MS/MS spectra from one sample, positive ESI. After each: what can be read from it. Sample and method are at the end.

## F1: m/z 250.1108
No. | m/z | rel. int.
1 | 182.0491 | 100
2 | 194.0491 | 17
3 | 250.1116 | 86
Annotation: [M+H]+ of C11H15N5S, probably N-(3-methylbut-2-enyl)-2-methylsulfanyl-7H-purin-6-amine, CSc1nc(NCC=C(C)C)c2[nH]cnc2n1. Likely class: Imidazopyrimidines. Estimated probability 0.74. Retention 10.3 min.
Structure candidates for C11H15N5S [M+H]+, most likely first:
N-(3-methylbut-2-enyl)-2-methylsulfanyl-7H-purin-6-amine, CSc1nc(NCC=C(C)C)c2[nH]cnc2n1: 74%
none of these: 26%

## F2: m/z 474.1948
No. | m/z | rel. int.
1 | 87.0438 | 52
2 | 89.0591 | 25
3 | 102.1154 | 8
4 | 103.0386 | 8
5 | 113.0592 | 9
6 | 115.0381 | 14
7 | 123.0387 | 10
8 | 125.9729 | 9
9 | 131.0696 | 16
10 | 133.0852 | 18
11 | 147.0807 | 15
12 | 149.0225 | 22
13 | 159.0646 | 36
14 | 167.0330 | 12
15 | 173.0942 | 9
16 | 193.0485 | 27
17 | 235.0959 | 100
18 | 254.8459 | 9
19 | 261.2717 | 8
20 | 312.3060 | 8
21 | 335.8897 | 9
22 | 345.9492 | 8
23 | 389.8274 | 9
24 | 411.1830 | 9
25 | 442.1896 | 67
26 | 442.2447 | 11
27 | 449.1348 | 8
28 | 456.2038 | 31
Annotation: Ion C21H32NO11+, likely [M+NH4]+ of C21H28O11; structure open. Estimated probability 0.72. Retention 10.3 min.

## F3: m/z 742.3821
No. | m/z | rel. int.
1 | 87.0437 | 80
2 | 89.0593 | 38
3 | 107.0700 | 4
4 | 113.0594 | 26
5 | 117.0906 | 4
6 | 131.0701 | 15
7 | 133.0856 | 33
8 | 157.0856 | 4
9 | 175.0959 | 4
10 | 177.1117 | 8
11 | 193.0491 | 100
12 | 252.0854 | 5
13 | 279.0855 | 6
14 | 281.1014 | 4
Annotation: Ion C33H60NO17+, likely [M+NH4]+ of C33H56O17; structure open. Estimated probability 0.83. Retention 10.3 min.

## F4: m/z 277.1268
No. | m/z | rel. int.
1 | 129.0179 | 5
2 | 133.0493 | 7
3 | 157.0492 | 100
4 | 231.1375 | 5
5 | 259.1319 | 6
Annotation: [M+H]+ of C12H20O7; probably Triethyl citrate, CCOC(=O)CC(O)(CC(=O)OCC)C(=O)OCC or a near isomer. Estimated probability 0.79. Retention 10.4 min.
Structure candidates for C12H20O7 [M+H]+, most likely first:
Triethyl citrate, CCOC(=O)CC(O)(CC(=O)OCC)C(=O)OCC: 45%
diethyl 3-hydroxy-3-(2-methoxyacetyl)pentanedioate, CCOC(=O)CC(O)(CC(=O)OCC)C(=O)COC: 3%
none of these: 52%

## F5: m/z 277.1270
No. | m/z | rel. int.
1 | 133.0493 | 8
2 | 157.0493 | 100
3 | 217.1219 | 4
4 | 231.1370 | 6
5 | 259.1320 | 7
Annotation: [M+H]+ of C12H20O7; probably Triethyl citrate, CCOC(=O)CC(O)(CC(=O)OCC)C(=O)OCC or a near isomer. Estimated probability 0.79. Retention 10.4 min.
Structure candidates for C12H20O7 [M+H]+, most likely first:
Triethyl citrate, CCOC(=O)CC(O)(CC(=O)OCC)C(=O)OCC: 45%
diethyl 3-hydroxy-3-(2-methoxyacetyl)pentanedioate, CCOC(=O)CC(O)(CC(=O)OCC)C(=O)COC: 3%
none of these: 52%

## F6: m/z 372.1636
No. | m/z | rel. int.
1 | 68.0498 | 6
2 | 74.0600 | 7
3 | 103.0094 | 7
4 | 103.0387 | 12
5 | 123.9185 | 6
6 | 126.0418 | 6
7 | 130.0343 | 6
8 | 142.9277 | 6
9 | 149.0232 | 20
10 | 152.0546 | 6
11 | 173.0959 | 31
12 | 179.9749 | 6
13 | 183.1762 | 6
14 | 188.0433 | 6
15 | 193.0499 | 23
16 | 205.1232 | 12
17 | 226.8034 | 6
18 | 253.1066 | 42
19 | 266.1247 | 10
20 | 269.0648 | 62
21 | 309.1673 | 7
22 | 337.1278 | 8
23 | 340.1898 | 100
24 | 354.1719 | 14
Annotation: Ion C17H26NO8+, likely [M+NH4]+ of C17H22O8; structure open. Likely class: Benzene and substituted derivatives. A better scan would help confirm this. Estimated probability 0.89. Retention 10.5 min.

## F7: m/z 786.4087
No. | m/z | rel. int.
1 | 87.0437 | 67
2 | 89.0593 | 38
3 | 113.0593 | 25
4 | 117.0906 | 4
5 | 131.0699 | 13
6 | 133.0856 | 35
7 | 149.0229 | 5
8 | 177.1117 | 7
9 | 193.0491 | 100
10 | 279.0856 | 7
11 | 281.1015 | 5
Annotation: Tentative composition C35H64NO18+. Estimated probability 0.53. Retention 10.5 min.

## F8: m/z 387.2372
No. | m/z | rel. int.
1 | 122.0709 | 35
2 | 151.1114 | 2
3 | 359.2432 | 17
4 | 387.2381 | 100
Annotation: Tentative composition C21H31N4O3+. Estimated probability 0.50. Retention 10.5 min.

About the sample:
Source given for the study: environmental samples
MS platform: LTQ Orbitrap Elite
Material: bulk seawater dissolved organic matter
Extract: solid phase extraction, PPL 200 mg
Data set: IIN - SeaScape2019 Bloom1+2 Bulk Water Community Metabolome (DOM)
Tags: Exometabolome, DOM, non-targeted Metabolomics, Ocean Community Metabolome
